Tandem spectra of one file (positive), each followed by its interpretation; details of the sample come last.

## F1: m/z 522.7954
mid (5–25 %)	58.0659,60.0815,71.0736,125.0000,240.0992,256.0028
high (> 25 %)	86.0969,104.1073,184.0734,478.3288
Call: Low-mass fragments fit 104.1073 C5H14NO+, 86.0969 C5H12N+, 60.0815 C3H10N+, 58.0659 C3H8N+. Formula: undetermined. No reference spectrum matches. Eluted at 394 s.

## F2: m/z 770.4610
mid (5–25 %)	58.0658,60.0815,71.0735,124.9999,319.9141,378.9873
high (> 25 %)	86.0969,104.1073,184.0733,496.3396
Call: Low-mass fragments fit 104.1073 C5H14NO+, 86.0969 C5H12N+, 60.0815 C3H10N+, 58.0658 C3H8N+. Formula: undetermined. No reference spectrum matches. Eluted at 394 s.

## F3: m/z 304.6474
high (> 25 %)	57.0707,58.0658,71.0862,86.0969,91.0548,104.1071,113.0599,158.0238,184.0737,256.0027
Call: Low-mass fragments fit 104.1071 C5H14NO+, 91.0548 C7H7+, 86.0969 C5H12N+, 71.0862 C5H11+, 58.0658 C3H8N+, 57.0707 C4H9+. Formula: undetermined. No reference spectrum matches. Eluted at 394 s.

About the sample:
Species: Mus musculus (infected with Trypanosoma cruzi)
Mass spectrometer: Q Exactive
Treatment: carnitine
Material: blood plasma
Latitude and longitude as deposited: 35.19 N, 97.44 W
Method: polar C18, positive mode, Q Exactive
Health: acute Chagas disease
Extract: methanol (100%)
Data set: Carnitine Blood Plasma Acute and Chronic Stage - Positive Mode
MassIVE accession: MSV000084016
